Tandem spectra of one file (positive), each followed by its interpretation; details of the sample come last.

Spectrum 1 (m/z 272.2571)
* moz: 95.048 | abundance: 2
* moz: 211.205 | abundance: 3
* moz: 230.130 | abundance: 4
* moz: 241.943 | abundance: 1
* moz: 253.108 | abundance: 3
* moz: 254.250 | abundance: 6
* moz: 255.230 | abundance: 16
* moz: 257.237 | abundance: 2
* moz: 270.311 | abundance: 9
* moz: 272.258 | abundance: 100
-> Ion formula C16H34NO2+; adduct and structure open. RT 365 s.

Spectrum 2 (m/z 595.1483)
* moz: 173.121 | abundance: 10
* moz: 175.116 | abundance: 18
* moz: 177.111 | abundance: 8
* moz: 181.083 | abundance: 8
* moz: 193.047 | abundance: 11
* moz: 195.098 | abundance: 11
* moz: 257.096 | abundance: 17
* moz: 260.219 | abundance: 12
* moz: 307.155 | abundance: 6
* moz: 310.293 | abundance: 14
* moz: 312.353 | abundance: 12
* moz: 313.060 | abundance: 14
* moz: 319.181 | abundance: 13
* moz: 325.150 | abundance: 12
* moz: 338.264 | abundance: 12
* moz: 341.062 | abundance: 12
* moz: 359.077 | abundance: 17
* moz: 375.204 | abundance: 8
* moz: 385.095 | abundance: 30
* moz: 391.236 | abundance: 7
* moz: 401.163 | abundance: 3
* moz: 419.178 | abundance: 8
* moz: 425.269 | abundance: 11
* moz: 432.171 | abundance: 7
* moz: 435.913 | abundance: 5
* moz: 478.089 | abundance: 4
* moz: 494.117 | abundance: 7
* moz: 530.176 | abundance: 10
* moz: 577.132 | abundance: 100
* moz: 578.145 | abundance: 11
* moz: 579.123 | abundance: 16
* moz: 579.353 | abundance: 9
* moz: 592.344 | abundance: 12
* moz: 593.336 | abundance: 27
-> Ion formula probably C30H27O13+. This scan alone may not settle the call. Much of the strong signal is not assigned to this ion. RT 365 s.

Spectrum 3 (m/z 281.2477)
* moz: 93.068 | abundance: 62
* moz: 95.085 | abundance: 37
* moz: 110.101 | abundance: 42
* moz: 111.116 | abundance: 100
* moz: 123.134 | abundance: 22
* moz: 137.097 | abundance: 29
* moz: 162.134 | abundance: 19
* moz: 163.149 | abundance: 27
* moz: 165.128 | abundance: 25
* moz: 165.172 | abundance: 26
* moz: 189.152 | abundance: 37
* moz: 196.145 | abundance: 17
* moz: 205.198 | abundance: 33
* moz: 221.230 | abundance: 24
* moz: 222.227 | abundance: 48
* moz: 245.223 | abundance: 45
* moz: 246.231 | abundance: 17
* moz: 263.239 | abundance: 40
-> Tentatively the lipid FA 18:2 (C18H32O2, [M+H]+). Much of the strong signal is not assigned to this ion. RT 366 s.

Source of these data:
Organism: Homo sapiens
MS platform: maXis
Preparation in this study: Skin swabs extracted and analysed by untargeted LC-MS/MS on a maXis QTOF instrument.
Material: skin swab
Clinical group: psoriasis
Dataset: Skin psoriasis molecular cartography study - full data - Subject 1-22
